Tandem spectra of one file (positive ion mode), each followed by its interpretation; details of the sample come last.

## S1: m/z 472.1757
84.0450 <9> C4H6NO+
112.0404 <17>
126.0480 <4>
130.0500 <100> C5H8NO3+
131.0540 <8>
137.0618 <17>
163.0768 <7>
167.0175 <7>
194.0483 <6> C6H12NO4S+
197.0658 <24> C6H13O7+
240.1086 <18> C8H18NO7+
268.7117 <4>
343.1388 <19> C16H23O8+
357.9834 <4>
439.5399 <5>
460.0268 <4>
Result: Tentative composition C20H30N3O8S+. Retention 166 s.

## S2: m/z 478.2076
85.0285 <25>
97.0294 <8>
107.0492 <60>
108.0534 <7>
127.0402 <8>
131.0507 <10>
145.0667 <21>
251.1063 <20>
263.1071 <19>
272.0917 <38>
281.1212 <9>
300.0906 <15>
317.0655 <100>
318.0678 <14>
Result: By mass alone: 107.0492 C7H7O+, 85.0285 C4H5O2+. Retention 167 s.

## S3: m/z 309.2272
117.0910 <100> C6H13O2+
147.0457 <4>
175.1354 <18>
176.1373 <4>
251.1090 <6>
Result: C15H33O6+; most likely C15H32O6 as [M+H]+. No structure assigned. A better scan would help confirm this. Retention 169 s.
Ranked candidates for C15H32O6 [M+H]+: PPG (5), CC(O)COC(C)COC(C)COC(C)COC(C)CO 20% | OCCCOCCCOCCCOCCCOCCCO 7% | CC(O)COCC(C)OC(C)COCC(C)OC(C)CO 3% | none of these 70%

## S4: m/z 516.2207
140.0699 <25> C7H10NO2+
195.8293 <6>
206.9310 <7>
232.0744 <49> C14H11NNaO+
241.2323 <5>
247.0977 <7> C15H14NNaO+•
276.1260 <8>
306.1333 <10> C16H20NO5+
307.1387 <5> C13H23O8+
516.2200 <100> precursor
Result: [M+Na]+ of C25H35NO9; a weak lead is COc1cc(C(NCCO)C(CO)Oc2c(OC)cc(C=CCO)cc2OC)cc(OC)c1OC or something close to it. A better scan would help confirm this. Retention 169 s.
Ranked candidates for C25H35NO9 [M+Na]+: COc1cc(C(NCCO)C(CO)Oc2c(OC)cc(C=CCO)cc2OC)cc(OC)c1OC 35% | COc1cc(C(C(CO)Oc2c(OC)cc(C=CCO)cc2OC)N(C)CCO)cc(OC)c1O (in silico) 4% | none of these 61%

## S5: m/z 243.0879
162.0092 <1>
169.0882 <1>
172.0869 <17> C10H10N3+
173.0927 <2>
174.1045 <1>
179.0030 <1>
190.0992 <1>
197.0120 <9>
198.0683 <1>
198.1850 <11>
200.0822 <3> C11H10N3O+
215.0232 <4>
216.0769 <14> C11H10N3O2+
217.0835 <3>
243.0875 <100> precursor
Result: Likely lumichrome, Cc1cc2nc3[nH]c(=O)[nH]c(=O)c3nc2cc1C (C12H10N4O2, [M+H]+). Retention 164 s.
Ranked candidates for C12H10N4O2 [M+H]+: lumichrome, Cc1cc2nc3[nH]c(=O)[nH]c(=O)c3nc2cc1C 88% | none of these 12%

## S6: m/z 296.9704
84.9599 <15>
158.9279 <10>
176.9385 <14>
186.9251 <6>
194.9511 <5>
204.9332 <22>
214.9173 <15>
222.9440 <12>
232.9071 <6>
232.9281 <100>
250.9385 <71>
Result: Likely inorganic or metal-containing ion. Retention 163 s.

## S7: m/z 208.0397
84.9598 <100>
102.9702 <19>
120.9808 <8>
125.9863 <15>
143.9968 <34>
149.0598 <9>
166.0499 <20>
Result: Probably not a sample metabolite as such: calcium adduct ion, CaC7H10N3O2+. A better scan would help confirm this. Retention 171 s.

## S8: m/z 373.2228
85.0290 <8> C4H5O2+
90.9772 <9>
95.0496 <6> C6H7O+
95.0863 <11> C7H11+
97.1018 <12> C7H13+
107.0865 <7> C8H11+
109.1012 <68> C8H13+
110.0607 <6>
110.1054 <6>
119.0866 <10>
121.1021 <11> C9H13+
133.1019 <19> C10H13+
135.1168 <100> C10H15+
137.0614 <25>
137.0973 <22>
138.0559 <8>
151.1502 <7>
166.0500 <99>
175.1480 <47> C13H19+
176.1537 <7>
193.1612 <49>
194.0447 <79>
211.1695 <78> C13H23O2+
212.0569 <6>
212.1746 <7>
266.2961 <6>
308.9614 <9>
326.9735 <8>
Result: Tentative composition C19H33O7+. Retention 163 s.

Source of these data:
Source: Zea mays with Bacillus subtilis
Mass spectrometer: Q-Exactive
Preparation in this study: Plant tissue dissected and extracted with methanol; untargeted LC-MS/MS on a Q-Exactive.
Treatment: Bacillus subtilis inoculation
Extract: methanol
Material: corn plant tissue
Study: Corn-Bacillus Interaction V
Accession: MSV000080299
